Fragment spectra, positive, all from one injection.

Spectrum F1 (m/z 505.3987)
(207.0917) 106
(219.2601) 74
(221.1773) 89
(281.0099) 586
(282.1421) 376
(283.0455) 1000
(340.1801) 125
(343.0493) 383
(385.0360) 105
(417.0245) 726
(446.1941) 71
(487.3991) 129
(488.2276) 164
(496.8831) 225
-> Tentative composition C30H53N2O4+. This scan alone may not settle the call. Some main peaks are unassigned, so the spectrum may be mixed. RT = 15.6 min

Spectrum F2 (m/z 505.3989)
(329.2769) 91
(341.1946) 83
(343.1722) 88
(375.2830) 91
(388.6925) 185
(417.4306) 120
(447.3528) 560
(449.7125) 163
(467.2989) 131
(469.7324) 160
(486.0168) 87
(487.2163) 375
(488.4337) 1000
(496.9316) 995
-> Tentative composition C30H53N2O4+. This scan alone may not settle the call. Some main peaks are unassigned, so the spectrum may be mixed. RT = 16.1 min

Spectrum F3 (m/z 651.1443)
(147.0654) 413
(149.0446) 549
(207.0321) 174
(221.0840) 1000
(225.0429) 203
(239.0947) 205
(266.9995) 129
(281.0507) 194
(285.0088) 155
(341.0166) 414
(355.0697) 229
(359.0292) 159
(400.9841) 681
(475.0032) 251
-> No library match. No confident formula. Low-mass fragments fit 149.0446 C5H9O5+, 147.0654 C6H11O4+. RT = 15.3 min

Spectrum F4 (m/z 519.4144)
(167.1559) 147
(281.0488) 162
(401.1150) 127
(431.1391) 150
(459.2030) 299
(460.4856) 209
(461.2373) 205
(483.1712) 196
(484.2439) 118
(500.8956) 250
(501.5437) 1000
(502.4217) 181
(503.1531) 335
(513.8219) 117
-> Tentative composition C31H55N2O4+. This scan alone may not settle the call. Some main peaks are unassigned, so the spectrum may be mixed. RT = 16.2 min

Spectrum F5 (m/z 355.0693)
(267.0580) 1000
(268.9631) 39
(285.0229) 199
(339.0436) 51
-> Likely siloxane background ion. This scan alone may not settle the call. Estimated probability 0.93. RT = 15.8 min

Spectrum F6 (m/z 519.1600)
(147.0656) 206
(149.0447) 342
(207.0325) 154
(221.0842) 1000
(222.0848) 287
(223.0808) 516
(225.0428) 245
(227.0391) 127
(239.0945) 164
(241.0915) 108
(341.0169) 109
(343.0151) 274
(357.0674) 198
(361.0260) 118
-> Likely siloxane background ion. Estimated probability 0.95. RT = 15.6 min

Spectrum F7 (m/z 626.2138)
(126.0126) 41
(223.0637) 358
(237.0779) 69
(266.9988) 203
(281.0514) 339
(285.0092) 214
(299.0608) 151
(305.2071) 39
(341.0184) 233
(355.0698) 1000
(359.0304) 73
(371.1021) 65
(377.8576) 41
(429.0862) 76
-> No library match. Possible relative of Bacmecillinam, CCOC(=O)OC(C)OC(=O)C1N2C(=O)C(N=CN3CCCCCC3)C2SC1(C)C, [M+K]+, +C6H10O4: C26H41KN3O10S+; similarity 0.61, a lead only. No confident formula. RT = 16.3 min

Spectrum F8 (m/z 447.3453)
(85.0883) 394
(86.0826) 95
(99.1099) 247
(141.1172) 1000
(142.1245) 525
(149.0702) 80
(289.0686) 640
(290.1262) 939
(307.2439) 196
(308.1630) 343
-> Ion formula C28H47O4+; adduct and structure open. This scan alone may not settle the call. Some main peaks are unassigned, so the spectrum may be mixed. RT = 15.4 min

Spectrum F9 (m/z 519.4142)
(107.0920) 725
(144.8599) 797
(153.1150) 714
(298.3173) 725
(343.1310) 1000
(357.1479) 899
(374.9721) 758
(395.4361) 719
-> Tentative composition C31H55N2O4+. This scan alone may not settle the call. RT = 16.1 min

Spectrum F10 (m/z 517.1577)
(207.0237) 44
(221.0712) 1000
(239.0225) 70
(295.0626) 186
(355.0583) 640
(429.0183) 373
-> Likely siloxane background ion. This scan alone may not settle the call. Estimated probability 0.93. RT = 15.5 min

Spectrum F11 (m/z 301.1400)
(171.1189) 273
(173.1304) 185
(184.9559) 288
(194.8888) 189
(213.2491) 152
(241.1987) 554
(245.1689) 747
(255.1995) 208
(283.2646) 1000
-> Ion formula C16H22NaO4+; adduct and structure open. This ion alone may not settle the call. RT = 16.2 min

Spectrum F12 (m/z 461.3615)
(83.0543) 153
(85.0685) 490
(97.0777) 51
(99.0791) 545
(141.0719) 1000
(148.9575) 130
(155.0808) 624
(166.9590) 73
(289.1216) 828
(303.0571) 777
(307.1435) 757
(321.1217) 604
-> Ion formula C29H49O4+; adduct and structure open. This scan alone may not settle the call. Some main peaks are unassigned, so the spectrum may be mixed. RT = 16.0 min

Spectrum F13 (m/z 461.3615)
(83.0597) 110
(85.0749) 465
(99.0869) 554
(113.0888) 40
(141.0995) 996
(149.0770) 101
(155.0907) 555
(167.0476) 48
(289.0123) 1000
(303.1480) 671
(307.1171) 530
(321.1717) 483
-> Ion formula C29H49O4+; adduct and structure open. This scan alone may not settle the call. Some main peaks are unassigned, so the spectrum may be mixed. RT = 16.1 min

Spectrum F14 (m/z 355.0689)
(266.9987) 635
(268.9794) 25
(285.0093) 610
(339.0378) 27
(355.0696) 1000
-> Likely siloxane background ion. Estimated probability 0.95. RT = 15.4 min

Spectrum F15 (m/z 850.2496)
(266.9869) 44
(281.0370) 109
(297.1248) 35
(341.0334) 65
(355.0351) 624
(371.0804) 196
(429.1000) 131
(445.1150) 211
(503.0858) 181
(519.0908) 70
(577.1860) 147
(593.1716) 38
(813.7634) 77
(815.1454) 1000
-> Likely siloxane background ion. This scan alone may not settle the call. Estimated probability 0.93. RT = 15.9 min

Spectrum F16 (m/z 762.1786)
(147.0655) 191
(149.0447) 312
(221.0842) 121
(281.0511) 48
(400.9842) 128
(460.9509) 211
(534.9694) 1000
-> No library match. No confident formula. Low-mass fragments fit 149.0447 C5H9O5+, 147.0655 C6H11O4+. RT = 15.5 min

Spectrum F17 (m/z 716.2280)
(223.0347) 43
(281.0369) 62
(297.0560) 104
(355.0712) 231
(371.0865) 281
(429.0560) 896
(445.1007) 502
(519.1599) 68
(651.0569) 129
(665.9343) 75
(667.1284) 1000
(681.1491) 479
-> Likely siloxane background ion. This scan alone may not settle the call. Estimated probability 0.93. RT = 15.3 min

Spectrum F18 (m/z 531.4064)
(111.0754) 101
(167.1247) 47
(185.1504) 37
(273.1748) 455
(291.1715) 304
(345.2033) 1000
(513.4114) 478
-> Tentative composition C30H59O5S+. This scan alone may not settle the call. Some main peaks are unassigned, so the spectrum may be mixed. RT = 16.6 min

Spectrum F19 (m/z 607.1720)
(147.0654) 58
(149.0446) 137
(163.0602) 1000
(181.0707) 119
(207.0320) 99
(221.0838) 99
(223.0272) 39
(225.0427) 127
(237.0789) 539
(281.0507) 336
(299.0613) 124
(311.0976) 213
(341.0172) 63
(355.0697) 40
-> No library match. No confident formula. Low-mass fragments fit 163.0602 C6H11O5+, 149.0446 C5H9O5+, 147.0654 C6H11O4+. RT = 16.7 min

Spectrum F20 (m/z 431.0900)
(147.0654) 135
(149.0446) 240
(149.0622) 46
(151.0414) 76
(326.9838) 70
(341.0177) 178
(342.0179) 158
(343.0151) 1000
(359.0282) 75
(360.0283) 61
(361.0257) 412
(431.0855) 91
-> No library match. Candidate ion formulas, none certain: C20H19N2O7S+, score 0.08. Low-mass fragments fit 149.0446 C5H9O5+, 147.0654 C6H11O4+. RT = 16.5 min

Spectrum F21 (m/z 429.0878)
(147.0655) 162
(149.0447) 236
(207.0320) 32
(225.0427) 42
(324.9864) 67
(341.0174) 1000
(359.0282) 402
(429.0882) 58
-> Likely siloxane background ion. Estimated probability 0.95. RT = 16.5 min

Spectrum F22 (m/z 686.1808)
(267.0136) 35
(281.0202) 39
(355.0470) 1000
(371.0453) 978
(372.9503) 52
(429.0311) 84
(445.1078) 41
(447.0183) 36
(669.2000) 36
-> Likely siloxane background ion. This scan alone may not settle the call. Estimated probability 0.93. RT = 16.1 min

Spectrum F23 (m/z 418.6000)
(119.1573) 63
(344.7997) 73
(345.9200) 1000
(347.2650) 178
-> Likely inorganic or metal-containing ion. Estimated probability 0.65. RT = 16.3 min

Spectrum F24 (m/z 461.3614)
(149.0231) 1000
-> [M+H]+ of C29H48O4; a weak lead is 1-O-decyl 2-O-(9-methyldecyl) benzene-1,2-dicarboxylate, CCCCCCCCCCOC(=O)c1ccccc1C(=O)OCCCCCCCCC(C)C or something close to it. Class: Benzene and substituted derivatives. Estimated probability 0.52. RT = 16.7 min.
Ranked candidates for C29H48O4 [M+H]+: 1-O-decyl 2-O-undecyl benzene-1,2-dicarboxylate, CCCCCCCCCCCOC(=O)c1ccccc1C(=O)OCCCCCCCCCC 0.25 | CCCCCCCCCCCCCCOC(=O)c1ccccc1C(=O)OC(C(C)C)C(C)C 0.04 | 2-O-heptan-2-yl 1-O-tetradecyl benzene-1,2-dicarboxylate, CCCCCCCCCCCCCCOC(=O)c1ccccc1C(=O)OC(C)CCCCC 0.03 | 1-O-decyl 2-O-(9-methyldecyl) benzene-1,2-dicarboxylate, CCCCCCCCCCOC(=O)c1ccccc1C(=O)OCCCCCCCCC(C)C 0.03 | other 0.65
Assigned peaks: 149.0231 C8H5O3+

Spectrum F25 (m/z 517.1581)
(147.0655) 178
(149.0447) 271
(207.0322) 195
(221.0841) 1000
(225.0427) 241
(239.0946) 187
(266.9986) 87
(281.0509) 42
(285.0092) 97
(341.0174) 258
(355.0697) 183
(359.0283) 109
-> Likely siloxane background ion. Estimated probability 0.95. RT = 15.7 min

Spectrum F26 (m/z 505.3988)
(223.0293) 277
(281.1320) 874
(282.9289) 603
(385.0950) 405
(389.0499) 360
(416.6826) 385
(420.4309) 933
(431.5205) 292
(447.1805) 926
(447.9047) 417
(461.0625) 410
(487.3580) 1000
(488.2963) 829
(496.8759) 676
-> Tentative composition C30H53N2O4+. This scan alone may not settle the call. Some main peaks are unassigned, so the spectrum may be mixed. RT = 15.7 min

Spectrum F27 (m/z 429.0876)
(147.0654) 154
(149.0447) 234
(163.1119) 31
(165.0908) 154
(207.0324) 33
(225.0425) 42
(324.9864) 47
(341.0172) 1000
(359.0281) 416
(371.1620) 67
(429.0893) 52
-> Likely siloxane background ion. Estimated probability 0.95. RT = 15.4 min

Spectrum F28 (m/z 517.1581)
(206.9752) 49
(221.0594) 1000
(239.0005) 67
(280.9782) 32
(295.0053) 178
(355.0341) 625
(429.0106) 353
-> Likely siloxane background ion. This scan alone may not settle the call. Estimated probability 0.93. RT = 15.7 min

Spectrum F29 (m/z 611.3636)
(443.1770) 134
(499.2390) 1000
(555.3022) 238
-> Tentative composition C40H52O3P+. Class: Benzene and substituted derivatives. Estimated probability 0.66. RT = 16.4 min.
Ranked candidates for C40H51O3P [M+H]+: CC(C)(C)c1ccc(OP(Oc2ccc(-c3ccccc3)cc2)Oc2ccc(C(C)(C)C)cc2C(C)(C)C)c(C(C)(C)C)c1 (in silico) 0.10 | other 0.90
Assigned peaks: 443.1770 C28H28O3P+ (C12H24 lost) | 499.2390 C32H36O3P+ (C8H16 lost) | 555.3022 C36H44O3P+ (C4H8 lost)

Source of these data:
Organism or sample type: Homo sapiens
Mass spectrometer: LTQ Velos ETD
Clinical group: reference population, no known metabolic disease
Method: LC-MS/MS lipidomics, positive mode
Material: cerebrospinal fluid
Data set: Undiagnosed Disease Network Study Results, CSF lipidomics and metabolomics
Keywords: metabolomics, lipidomics, rare disease, cerebrospinal fluid, undiagnosed diseases
